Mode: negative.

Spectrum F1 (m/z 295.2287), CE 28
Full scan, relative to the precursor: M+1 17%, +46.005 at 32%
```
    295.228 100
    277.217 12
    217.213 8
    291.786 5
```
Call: Ion formula probably C18H31O3-. (p = 0.90). RT = 10.7 min.
Peaks:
m/z 295.228 C18H31O3- (precursor)
m/z 277.217 C18H29O2-

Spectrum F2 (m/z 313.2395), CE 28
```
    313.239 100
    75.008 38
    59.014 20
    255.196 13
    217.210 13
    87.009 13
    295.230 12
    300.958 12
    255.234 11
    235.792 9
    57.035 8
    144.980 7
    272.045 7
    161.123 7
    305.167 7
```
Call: The ion is C18H33O4-. A better scan would help confirm this. (p = 0.93) The spectrum may be mixed. RT = 10.3 min.
Peaks:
m/z 313.239 C18H33O4- (precursor)
m/z 255.234 C16H31O2-
m/z 87.009 C3H3O3-
m/z 75.008 C2H3O3-
m/z 59.014 C2H3O2-
m/z 57.035 C3H5O-

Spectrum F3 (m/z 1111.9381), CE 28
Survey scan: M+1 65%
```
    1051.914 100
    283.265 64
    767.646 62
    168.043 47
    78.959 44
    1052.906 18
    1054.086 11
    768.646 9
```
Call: Ion formula probably C65H128N2O9P-. (p = 0.58). RT = 10.1 min.
Candidates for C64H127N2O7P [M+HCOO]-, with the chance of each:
0.25 CCCCCCCCCCCCC=CC(OC(=O)CCCCCCCCCCCCCCCCC)C(COP(=O)([O-])OCC[N+](C)(C)C)NC(=O)CCCCCCCCCCCCCCCCCCCCCCC
0.75 other
Peaks:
m/z 1051.914 C63H124N2O7P-
m/z 767.646 C45H88N2O5P-
m/z 283.265 C18H35O2-
m/z 168.043 C4H11NO4P-
m/z 78.959 O3P-

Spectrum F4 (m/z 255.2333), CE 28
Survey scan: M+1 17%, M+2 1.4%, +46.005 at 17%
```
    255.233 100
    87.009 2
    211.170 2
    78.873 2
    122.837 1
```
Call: The ion is C16H31O2-. RT = 9.8 min

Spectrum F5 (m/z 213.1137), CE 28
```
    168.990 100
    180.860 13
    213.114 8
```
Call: Ion formula probably C11H17O4-. This ion alone may not settle the call. Some main peaks are unassigned, so the spectrum may be mixed. The spectrum may be mixed. RT = 10.7 min

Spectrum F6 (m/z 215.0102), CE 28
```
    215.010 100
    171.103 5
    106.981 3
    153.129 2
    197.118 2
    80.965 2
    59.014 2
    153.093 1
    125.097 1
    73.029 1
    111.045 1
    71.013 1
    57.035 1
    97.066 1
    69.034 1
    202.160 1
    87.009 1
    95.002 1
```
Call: Small ions: 111.045 C6H7O2-, 87.009 C3H3O3-, 59.014 C2H3O2-, 57.035 C3H5O-. No formula scored well. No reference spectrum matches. The spectrum may be mixed. RT = 9.9 min

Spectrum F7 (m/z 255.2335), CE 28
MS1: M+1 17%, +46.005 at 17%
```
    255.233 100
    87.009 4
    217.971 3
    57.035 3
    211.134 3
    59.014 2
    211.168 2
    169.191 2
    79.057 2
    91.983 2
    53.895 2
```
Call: Likely formula C16H32O2 ([M-H]-, ion C16H31O2-). RT = 10.4 min

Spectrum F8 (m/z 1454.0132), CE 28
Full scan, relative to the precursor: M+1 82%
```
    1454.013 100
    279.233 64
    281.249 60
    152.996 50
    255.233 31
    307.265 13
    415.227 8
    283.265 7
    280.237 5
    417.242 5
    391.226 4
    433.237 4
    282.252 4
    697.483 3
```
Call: Ion formula probably C81H147O17P2-. This spectrum alone may not be enough to confirm it. (p = 0.65). RT = 9.8 min.
Peaks:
m/z 1454.013 C81H147O17P2- (precursor)
m/z 433.237 C21H38O7P-
m/z 417.242 C21H38O6P-
m/z 391.226 C19H36O6P-
m/z 307.265 C20H35O2-
m/z 283.265 C18H35O2-
m/z 281.249 C18H33O2-
m/z 279.233 C18H31O2-
m/z 255.233 C16H31O2-
m/z 152.996 C3H6O5P-

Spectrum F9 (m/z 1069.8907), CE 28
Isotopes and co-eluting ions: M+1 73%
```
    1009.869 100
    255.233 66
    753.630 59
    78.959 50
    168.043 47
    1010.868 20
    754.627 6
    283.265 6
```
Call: Ion formula probably C62H122N2O9P-. (p = 0.50). RT = 10.0 min.
Candidates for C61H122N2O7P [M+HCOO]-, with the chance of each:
0.07 CCCCCCCCCCCCCC=CC(OC(=O)CCCCCCCCCCCCCCC)C(COP(=O)(O)OCC[N+](C)(C)C)NC(=O)CCCCCCCCCCCCCCCCCCCCC
0.05 CCCCCCCCCCCC=CC(OC(=O)CCCCCCCCCCCCCCC)C(COP(=O)(O)OCC[N+](C)(C)C)NC(=O)CCCCCCCCCCCCCCCCCCCCCCC
0.88 other
Peaks:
m/z 1009.869 C60H118N2O7P-
m/z 753.630 C44H86N2O5P-
m/z 283.265 C18H35O2-
m/z 255.233 C16H31O2-
m/z 168.043 C4H11NO4P-
m/z 78.959 O3P-

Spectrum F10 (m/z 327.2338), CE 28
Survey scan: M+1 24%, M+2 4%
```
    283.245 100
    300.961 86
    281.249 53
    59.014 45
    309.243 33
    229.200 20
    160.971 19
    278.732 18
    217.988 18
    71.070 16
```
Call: Precursor loses CO2 to 283.245. Small ions: 59.014 C2H3O2-. No formula scored well. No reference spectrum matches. RT = 9.9 min

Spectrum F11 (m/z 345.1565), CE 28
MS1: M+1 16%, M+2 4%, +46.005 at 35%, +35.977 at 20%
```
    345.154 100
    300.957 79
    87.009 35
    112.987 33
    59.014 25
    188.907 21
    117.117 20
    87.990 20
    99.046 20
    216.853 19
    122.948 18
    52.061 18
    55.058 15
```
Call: Ion formula probably C16H25O8-. A better scan would help confirm this. RT = 10.6 min

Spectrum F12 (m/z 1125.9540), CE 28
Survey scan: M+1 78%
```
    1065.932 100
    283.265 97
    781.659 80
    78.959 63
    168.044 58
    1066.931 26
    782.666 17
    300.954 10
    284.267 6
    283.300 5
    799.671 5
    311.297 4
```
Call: Tentatively CCCCCCCCCCCCCC=CC(OC(=O)CCCCCCCCCCCCCCCCC)C(COP(=O)([O-])OCC[N+](C)(C)C)NC(=O)CCCCCCCCCCCCCCCCCCCCCCC or a related isomer (C65H129N2O7P, [M+HCOO]-). (p = 0.51). RT = 10.2 min.
Candidates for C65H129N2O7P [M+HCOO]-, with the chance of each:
0.16 CCCCCCCCCCCCCC=CC(OC(=O)CCCCCCCCCCCCCCCCC)C(COP(=O)([O-])OCC[N+](C)(C)C)NC(=O)CCCCCCCCCCCCCCCCCCCCCCC
0.07 CCCCCCCCCCCC=CC(OC(=O)CCCCCCCCCCCCCCCCC)C(COP(=O)([O-])OCC[N+](C)(C)C)NC(=O)CCCCCCCCCCCCCCCCCCCCCCCCC
0.77 other
Peaks:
m/z 1065.932 C64H126N2O7P-
m/z 782.666 C43H93NO8P-
m/z 311.297 C20H39O2-
m/z 283.300 C19H39O-
m/z 283.265 C18H35O2-
m/z 168.044 C4H11NO4P-
m/z 78.959 O3P-

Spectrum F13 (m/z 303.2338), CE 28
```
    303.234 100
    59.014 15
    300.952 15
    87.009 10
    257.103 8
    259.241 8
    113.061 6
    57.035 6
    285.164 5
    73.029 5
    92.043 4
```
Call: Ion formula probably C20H31O2-. A better scan would help confirm this. The spectrum may be mixed. RT = 10.6 min

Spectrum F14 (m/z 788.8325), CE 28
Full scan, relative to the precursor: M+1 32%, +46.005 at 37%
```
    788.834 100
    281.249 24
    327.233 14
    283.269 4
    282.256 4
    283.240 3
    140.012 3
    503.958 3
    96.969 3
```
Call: Ion formula probably C54H107O2-. The selected precursor is its M+1 isotope peak. RT = 10.3 min

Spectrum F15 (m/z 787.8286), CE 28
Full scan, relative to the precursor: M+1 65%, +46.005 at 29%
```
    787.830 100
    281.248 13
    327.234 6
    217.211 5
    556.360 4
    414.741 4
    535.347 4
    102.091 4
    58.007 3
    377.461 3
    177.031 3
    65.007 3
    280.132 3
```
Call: Ion formula probably C54H107O2-. A better scan would help confirm this. RT = 10.3 min

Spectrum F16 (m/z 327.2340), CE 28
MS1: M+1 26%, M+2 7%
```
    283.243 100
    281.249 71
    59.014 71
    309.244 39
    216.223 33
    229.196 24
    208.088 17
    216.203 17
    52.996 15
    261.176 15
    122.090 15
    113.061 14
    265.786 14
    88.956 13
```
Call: The ion is C22H31O2-. Possibly formed in the source. RT = 10.5 min

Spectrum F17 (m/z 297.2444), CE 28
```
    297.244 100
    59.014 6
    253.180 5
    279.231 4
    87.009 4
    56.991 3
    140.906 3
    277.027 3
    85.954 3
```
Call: Ion formula probably C18H33O3-. The spectrum may be mixed. RT = 10.4 min

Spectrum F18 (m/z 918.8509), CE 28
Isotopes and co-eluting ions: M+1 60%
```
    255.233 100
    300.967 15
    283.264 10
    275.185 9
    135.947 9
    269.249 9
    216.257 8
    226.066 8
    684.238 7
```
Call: Ion formula probably C58H112NO6-. (p = 0.87). RT = 10.2 min.
Peaks:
m/z 283.264 C18H35O2-
m/z 269.249 C17H33O2-
m/z 255.233 C16H31O2-

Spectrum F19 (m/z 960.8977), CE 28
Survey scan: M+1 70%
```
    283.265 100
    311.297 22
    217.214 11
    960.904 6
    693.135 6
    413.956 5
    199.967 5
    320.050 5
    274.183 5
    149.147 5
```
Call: Ion formula probably C61H118NO6-. (p = 0.74). RT = 10.4 min.
Peaks:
m/z 960.904 C61H118NO6- (precursor)
m/z 311.297 C20H39O2-
m/z 283.265 C18H35O2-

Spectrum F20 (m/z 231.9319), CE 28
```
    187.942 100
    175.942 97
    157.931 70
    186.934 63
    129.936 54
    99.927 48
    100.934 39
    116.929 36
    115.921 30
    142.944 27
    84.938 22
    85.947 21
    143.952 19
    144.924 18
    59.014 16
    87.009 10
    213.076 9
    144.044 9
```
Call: Likely inorganic or metal-containing ion. (p = 0.80). RT = 10.3 min

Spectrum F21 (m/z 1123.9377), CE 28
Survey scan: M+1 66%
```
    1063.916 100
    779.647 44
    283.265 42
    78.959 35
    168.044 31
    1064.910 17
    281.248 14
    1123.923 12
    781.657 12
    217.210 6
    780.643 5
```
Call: Ion formula probably C66H128N2O9P-. (p = 0.67). RT = 10.1 min.
Candidates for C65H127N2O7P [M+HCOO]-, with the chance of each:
0.11 CCCCCCCCC=CCCCCCCCCCCCCCC(=O)NC(COP(=O)([O-])OCC[N+](C)(C)C)C(C=CCCCCCCCCCCCCC)OC(=O)CCCCCCCCCCCCCCCCC
0.08 CCCCCCCCC=CCCCCCCCCCCCCCCCC(=O)NC(COP(=O)([O-])OCC[N+](C)(C)C)C(C=CCCCCCCCCCCC)OC(=O)CCCCCCCCCCCCCCCCC
0.81 other
Peaks:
m/z 1064.910 C65H125O8P-•
m/z 1063.916 C64H124N2O7P-
m/z 779.647 C46H88N2O5P-
m/z 283.265 C18H35O2-
m/z 281.248 C18H33O2-
m/z 168.044 C4H11NO4P-
m/z 78.959 O3P-

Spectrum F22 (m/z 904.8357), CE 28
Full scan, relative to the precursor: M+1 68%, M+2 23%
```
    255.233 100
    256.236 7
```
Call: Ion formula probably C57H110NO6-. A better scan would help confirm this. (p = 0.82). RT = 10.1 min.
Peaks:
m/z 255.233 C16H31O2-

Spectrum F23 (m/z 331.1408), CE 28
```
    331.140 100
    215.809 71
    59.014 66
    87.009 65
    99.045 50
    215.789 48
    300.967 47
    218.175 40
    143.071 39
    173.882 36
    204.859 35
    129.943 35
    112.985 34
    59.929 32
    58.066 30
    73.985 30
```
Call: Ion formula probably C15H23O8-. A better scan would help confirm this. The spectrum may be mixed. RT = 10.7 min

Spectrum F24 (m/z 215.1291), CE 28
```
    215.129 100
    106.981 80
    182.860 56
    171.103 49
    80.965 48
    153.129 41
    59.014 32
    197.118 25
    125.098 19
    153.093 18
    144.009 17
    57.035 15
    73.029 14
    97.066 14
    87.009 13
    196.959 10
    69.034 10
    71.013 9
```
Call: The ion is C11H19O4-. (p = 1.00) The spectrum may be mixed. RT = 10.7 min.
Peaks:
m/z 215.129 C11H19O4- (precursor)
m/z 197.118 C11H17O3-
m/z 171.103 C9H15O3-
m/z 153.129 C10H17O-
m/z 153.093 C9H13O2-
m/z 125.098 C8H13O-
m/z 97.066 C6H9O-
m/z 87.009 C3H3O3-
m/z 73.029 C3H5O2-
m/z 71.013 C3H3O2-
m/z 59.014 C2H3O2-
m/z 57.035 C3H5O-

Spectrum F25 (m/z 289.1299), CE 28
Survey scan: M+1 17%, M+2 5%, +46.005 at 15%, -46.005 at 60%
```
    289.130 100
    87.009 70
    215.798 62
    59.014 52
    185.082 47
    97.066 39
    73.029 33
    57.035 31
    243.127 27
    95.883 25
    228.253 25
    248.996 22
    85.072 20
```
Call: Ion formula probably C13H21O7-. (p = 0.79). RT = 10.6 min.
Peaks:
m/z 289.130 C13H21O7- (precursor)
m/z 185.082 C9H13O4-
m/z 97.066 C6H9O-
m/z 87.009 C3H3O3-
m/z 73.029 C3H5O2-
m/z 59.014 C2H3O2-
m/z 57.035 C3H5O-

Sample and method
Sample origin: Mus musculus
Acquired on: Thermo Q Exactive HF hybrid Orbitrap
Preparation in this study: Liver homogenised in PBS, SPLASH internal standards, Bligh-Dyer extraction, resuspended in methanol:chloroform 9:1; Vanquish UHPLC with Q Exactive HF, data-dependent acquisition, positive and negative ESI.
Run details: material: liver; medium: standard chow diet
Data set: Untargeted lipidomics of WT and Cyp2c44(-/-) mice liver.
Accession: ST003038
